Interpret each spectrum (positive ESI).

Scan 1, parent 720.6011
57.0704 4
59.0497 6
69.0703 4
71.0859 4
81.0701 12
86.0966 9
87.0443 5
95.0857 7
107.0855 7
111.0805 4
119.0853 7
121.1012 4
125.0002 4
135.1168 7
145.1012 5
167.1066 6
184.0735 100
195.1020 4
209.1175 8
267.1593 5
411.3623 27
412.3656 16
Tentative formulas, best first: C39H83N3O6P+, score 0.16. By mass alone: 145.1012 C11H13+, 135.1168 C10H15+, 119.0853 C9H11+, 107.0855 C8H11+, 95.0857 C7H11+, 87.0443 C4H7O2+, 86.0966 C5H12N+, 81.0701 C6H9+, 59.0497 C3H7O+. Eluted at 7.5 min.

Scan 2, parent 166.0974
81.0451 4
83.0606 16 C4H7N2+ (C4H5NO lost)
107.0605 6 C6H7N2+ (C2H5NO lost)
122.0714 42 C6H8N3+ (C2H4O lost)
123.0740 3
124.0870 100 C6H10N3+ (C2H2O lost)
125.0822 75
138.1028 2
148.0869 11 C8H10N3+ (H2O lost)
166.0974 43 precursor
C8H12N3O+; most likely C8H11N3O as [M+H]+. No structure assigned. Estimated probability 0.88. Eluted at 7.5 min.
Chance of each structure for C8H11N3O [M+H]+: N-[(2-methylpyrimidin-4-yl)methyl]acetamide, CC(=O)NCc1ccnc(C)n1, p=5%; CC(=O)Cc1cnc(C)nc1N (in silico), p=5%; Cc1ncc(CCC=O)c(N)n1 (in silico), p=3%; something else, p=87%

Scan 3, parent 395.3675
57.0341 19
57.0705 24 C4H9+
69.0704 24 C5H9+
71.0860 36 C5H11+
81.0701 56 C6H9+
83.0857 19 C6H11+
85.1015 29 C6H13+
95.0857 43 C7H11+
97.1014 22 C7H13+
105.0700 9 C8H9+
107.0857 11 C8H11+
109.1010 31 C8H13+
121.1013 9
131.0856 9 C10H11+
133.1012 47
135.1171 10 C10H15+
145.1015 49 C11H13+
147.1171 39 C11H15+
159.1174 54 C12H15+
161.1331 19 C12H17+
173.1329 20 C13H17+
395.3676 100 precursor
C29H47+; most likely C29H50O2 as [M+H-2H2O]+. No structure assigned. Likely class: Steroids and steroid derivatives. Estimated probability 0.86. Eluted at 7.6 min.

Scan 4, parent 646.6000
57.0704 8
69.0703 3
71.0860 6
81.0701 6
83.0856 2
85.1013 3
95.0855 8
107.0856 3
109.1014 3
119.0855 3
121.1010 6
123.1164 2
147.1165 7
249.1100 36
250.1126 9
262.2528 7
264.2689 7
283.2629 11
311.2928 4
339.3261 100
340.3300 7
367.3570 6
By mass alone: 147.1165 C11H15+, 95.0855 C7H11+, 81.0701 C6H9+, 71.0860 C5H11+, 57.0704 C4H9+. Eluted at 7.6 min.

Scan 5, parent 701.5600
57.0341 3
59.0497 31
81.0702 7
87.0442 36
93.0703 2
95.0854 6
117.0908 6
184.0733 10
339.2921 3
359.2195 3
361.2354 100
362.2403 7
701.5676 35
Tentative formulas, best first: C39H78N2O6P+, score 0.35. By mass alone: 95.0854 C7H11+, 87.0442 C4H7O2+, 81.0702 C6H9+, 59.0497 C3H7O+. Eluted at 7.5 min.

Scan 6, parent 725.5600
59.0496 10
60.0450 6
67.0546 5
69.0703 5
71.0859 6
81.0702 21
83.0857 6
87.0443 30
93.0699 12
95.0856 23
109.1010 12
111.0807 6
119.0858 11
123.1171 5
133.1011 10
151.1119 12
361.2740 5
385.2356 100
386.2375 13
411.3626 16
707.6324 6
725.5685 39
Tentative formulas, best first: C41H78N2O6P+, score 0.22. By mass alone: 123.1171 C9H15+, 119.0858 C9H11+, 111.0807 C7H11O+, 109.1010 C8H13+, 95.0856 C7H11+, 93.0699 C7H9+, 87.0443 C4H7O2+, 83.0857 C6H11+, 81.0702 C6H9+, 71.0859 C5H11+, 69.0703 C5H9+, 67.0546 C5H7+, 60.0450 C2H6NO+, 59.0496 C3H7O+. Eluted at 7.5 min.

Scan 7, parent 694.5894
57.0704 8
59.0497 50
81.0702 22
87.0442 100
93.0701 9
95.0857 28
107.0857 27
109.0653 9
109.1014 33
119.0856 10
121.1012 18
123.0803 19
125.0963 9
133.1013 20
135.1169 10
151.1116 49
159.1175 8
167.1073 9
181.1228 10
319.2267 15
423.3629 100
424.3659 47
By mass alone: 159.1175 C12H15+, 135.1169 C10H15+, 119.0856 C9H11+, 109.1014 C8H13+, 109.0653 C7H9O+, 107.0857 C8H11+, 95.0857 C7H11+, 93.0701 C7H9+, 87.0442 C4H7O2+, 81.0702 C6H9+, 59.0497 C3H7O+, 57.0704 C4H9+. Eluted at 7.3 min.

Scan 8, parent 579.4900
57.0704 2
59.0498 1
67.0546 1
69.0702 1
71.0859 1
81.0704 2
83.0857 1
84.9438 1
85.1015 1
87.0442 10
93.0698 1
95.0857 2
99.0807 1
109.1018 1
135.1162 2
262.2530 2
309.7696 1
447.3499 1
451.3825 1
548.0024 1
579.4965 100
Tentative formulas, best first: C38H63N2O2+, score 0.22. By mass alone: 135.1162 C10H15+, 109.1018 C8H13+, 99.0807 C6H11O+, 95.0857 C7H11+, 93.0698 C7H9+, 87.0442 C4H7O2+, 85.1015 C6H13+, 83.0857 C6H11+, 81.0704 C6H9+, 71.0859 C5H11+, 69.0702 C5H9+, 67.0546 C5H7+, 59.0498 C3H7O+, 57.0704 C4H9+. Eluted at 7.5 min.

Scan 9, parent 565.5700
57.0702 2
62.0605 5 C2H8NO+
71.0859 3
81.0698 2
83.0854 2
95.0852 2
109.1007 2
264.2681 2
281.2946 35 C18H37N2+
282.2785 100 C18H36NO+
283.2824 6
299.3052 29 C18H39N2O+
309.3258 32 C20H41N2+
310.3097 99 C20H40NO+
311.3133 8
327.3368 25 C20H43N2O+
565.5676 14 precursor
[M+H]+ of C36H72N2O2; probably N-[2-(hexadecanoylamino)ethyl]octadecanamide, CCCCCCCCCCCCCCCCCC(=O)NCCNC(=O)CCCCCCCCCCCCCCC or a near isomer. Likely class: Fatty Acyls. Estimated probability 0.73. Eluted at 7.3 min.
Chance of each structure for C36H72N2O2 [M+H]+: N-[2-(hexadecanoylamino)ethyl]octadecanamide, CCCCCCCCCCCCCCCCCC(=O)NCCNC(=O)CCCCCCCCCCCCCCC, p=73%; something else, p=27%

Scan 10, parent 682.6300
57.0704 18 C4H9+
59.0497 51 C3H7O+
60.0449 100 C2H6NO+
67.0546 16 C5H7+
69.0703 15 C5H9+
79.0544 14 C6H7+
81.0700 33 C6H9+
83.0858 21 C6H11+
87.0443 28 C4H7O2+
93.0699 24 C7H9+
95.0856 35 C7H11+
97.1012 14 C7H13+
107.0855 19 C8H11+
109.1018 31 C8H13+
119.0855 19 C9H11+
121.1013 19
133.1012 17
151.1118 15 C10H15O+
262.2533 73 C18H32N+
280.2635 49 C18H34NO+
298.2733 16 C18H36NO2+
664.6212 46 C42H82NO4+ (H2O lost)
C42H84NO5+; most likely C42H83NO5 as [M+H]+. No structure assigned. Estimated probability 0.96. Eluted at 7.5 min.

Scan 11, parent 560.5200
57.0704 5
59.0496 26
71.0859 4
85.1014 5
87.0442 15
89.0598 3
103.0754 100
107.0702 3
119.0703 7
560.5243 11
By mass alone: 119.0703 C5H11O3+, 87.0442 C4H7O2+, 59.0496 C3H7O+. Eluted at 7.4 min.

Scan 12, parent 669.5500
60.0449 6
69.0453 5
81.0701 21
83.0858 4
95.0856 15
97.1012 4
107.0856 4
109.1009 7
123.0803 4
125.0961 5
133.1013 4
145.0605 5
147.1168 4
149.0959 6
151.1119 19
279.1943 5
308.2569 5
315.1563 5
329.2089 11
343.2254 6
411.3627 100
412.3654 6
By mass alone: 145.0605 C5H9N2O3+, 109.1009 C8H13+, 95.0856 C7H11+, 81.0701 C6H9+, 60.0449 C2H6NO+. Eluted at 7.4 min.

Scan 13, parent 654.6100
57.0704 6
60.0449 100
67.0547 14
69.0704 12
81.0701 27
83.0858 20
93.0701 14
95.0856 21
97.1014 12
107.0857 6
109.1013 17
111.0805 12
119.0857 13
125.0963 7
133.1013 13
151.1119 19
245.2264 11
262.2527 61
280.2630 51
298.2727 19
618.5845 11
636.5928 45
By mass alone: 119.0857 C9H11+, 109.1013 C8H13+, 107.0857 C8H11+, 97.1014 C7H13+, 95.0856 C7H11+, 93.0701 C7H9+, 83.0858 C6H11+, 81.0701 C6H9+, 69.0704 C5H9+, 67.0547 C5H7+, 60.0449 C2H6NO+, 57.0704 C4H9+. Eluted at 7.5 min.

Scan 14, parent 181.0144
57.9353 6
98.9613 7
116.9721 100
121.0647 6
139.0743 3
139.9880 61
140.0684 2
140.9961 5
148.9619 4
Likely inorganic or metal-containing ion. Estimated probability 0.80. Eluted at 7.3 min.

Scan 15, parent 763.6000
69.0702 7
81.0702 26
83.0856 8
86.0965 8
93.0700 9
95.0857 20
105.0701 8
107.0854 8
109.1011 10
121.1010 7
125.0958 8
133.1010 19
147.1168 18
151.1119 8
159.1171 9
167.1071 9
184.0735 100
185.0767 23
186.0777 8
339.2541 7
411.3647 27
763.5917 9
By mass alone: 159.1171 C12H15+, 147.1168 C11H15+, 109.1011 C8H13+, 107.0854 C8H11+, 105.0701 C8H9+, 95.0857 C7H11+, 93.0700 C7H9+, 86.0965 C5H12N+, 83.0856 C6H11+, 81.0702 C6H9+, 69.0702 C5H9+. Eluted at 7.5 min.

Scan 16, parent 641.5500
57.0340 3
57.0704 5 C4H9+
59.0497 12 C3H7O+
69.0702 3
71.0859 6 C5H11+
73.0287 16 C3H5O2+
81.0702 3
83.0863 2
85.1014 3
87.0442 10 C4H7O2+
89.0598 4
95.0858 10 C7H11+
109.1009 5 C8H13+
133.0861 4
167.0507 2
252.1699 2
301.1786 4
329.2452 100 C20H34NaO2+
330.2498 10
360.4309 2
424.8493 2
641.5516 60 precursor
Tentatively 10-icosanoyloxyicosa-11,14-dienoic acid, CCCCCC=CCC=CC(CCCCCCCCC(=O)O)OC(=O)CCCCCCCCCCCCCCCCCCC or a related isomer (C40H74O4, [M+Na]+). Estimated probability 0.52. Eluted at 7.4 min.
Chance of each structure for C40H74O4 [M+Na]+: 10-icosanoyloxyicosa-11,14-dienoic acid, CCCCCC=CCC=CC(CCCCCCCCC(=O)O)OC(=O)CCCCCCCCCCCCCCCCCCC, p=52%; something else, p=48%

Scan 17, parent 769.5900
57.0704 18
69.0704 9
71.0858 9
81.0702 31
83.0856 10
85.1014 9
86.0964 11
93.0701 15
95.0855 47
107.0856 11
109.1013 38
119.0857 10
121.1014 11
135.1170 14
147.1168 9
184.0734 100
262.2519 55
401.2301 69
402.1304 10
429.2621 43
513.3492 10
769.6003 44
By mass alone: 147.1168 C11H15+, 135.1170 C10H15+, 119.0857 C9H11+, 109.1013 C8H13+, 107.0856 C8H11+, 95.0855 C7H11+, 93.0701 C7H9+, 86.0964 C5H12N+, 85.1014 C6H13+, 83.0856 C6H11+, 81.0702 C6H9+, 71.0858 C5H11+, 69.0704 C5H9+, 57.0704 C4H9+. Eluted at 7.5 min.

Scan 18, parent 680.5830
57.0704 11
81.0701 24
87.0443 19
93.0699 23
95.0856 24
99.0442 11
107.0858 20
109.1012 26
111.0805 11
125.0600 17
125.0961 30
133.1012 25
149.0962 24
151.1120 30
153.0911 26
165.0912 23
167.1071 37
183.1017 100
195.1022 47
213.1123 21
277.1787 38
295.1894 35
Tentative formulas, best first: C41H78NO6+, score 0.85. The first would be C41H74O6 as [M+NH4]+. If C41H78NO6+: fragment formulas: 295.1894 C17H27O4+, 277.1787 C17H25O3+, 213.1123 C11H17O4+, 195.1022 C11H15O3+, 183.1017 C10H15O3+, 167.1071 C10H15O2+, 165.0912 C10H13O2+, 153.0911 C9H13O2+, 151.1120 C10H15O+, 149.0962 C10H13O+, 125.0600 C7H9O2+, 111.0805 C7H11O+, 109.1012 C8H13+, 107.0858 C8H11+, 99.0442 C5H7O2+, 95.0856 C7H11+, 93.0699 C7H9+, 87.0443 C4H7O2+, 81.0701 C6H9+, 57.0704 C4H9+. Eluted at 7.4 min.

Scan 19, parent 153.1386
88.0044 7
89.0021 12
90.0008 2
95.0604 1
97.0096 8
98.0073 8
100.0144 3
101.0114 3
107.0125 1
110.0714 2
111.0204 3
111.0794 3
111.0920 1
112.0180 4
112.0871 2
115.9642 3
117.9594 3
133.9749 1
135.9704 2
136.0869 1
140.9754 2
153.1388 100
The ion is C9H17N2+. A better scan would help confirm this. Eluted at 7.4 min.

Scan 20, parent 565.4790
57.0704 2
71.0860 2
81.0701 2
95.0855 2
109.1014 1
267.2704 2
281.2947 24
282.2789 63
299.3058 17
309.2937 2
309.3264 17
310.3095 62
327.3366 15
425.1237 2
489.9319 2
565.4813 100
Tentative formulas, best first: C30H65N2O7+, score 0.27. Eluted at 7.5 min.

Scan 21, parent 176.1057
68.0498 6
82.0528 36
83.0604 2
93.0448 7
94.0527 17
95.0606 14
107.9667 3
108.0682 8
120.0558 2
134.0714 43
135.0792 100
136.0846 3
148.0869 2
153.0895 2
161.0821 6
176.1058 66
By mass alone: 68.0498 C4H6N+. Eluted at 7.5 min.

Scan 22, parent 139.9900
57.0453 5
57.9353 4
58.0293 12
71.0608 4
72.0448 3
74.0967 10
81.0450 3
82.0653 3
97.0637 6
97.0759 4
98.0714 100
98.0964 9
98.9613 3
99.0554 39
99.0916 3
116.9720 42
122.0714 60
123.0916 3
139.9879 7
No annotation. Eluted at 7.5 min.

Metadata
Source: Homo sapiens
Acquired on: Q Exactive
Preparation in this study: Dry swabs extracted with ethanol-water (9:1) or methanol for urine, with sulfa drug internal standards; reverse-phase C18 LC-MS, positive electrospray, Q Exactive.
Material: vagina
Clinical group: healthy
Method: C18 positive ESI, Q Exactive
Extract: ethanol-water (9:1)
Data set: Amerindians UrbanizationGradient
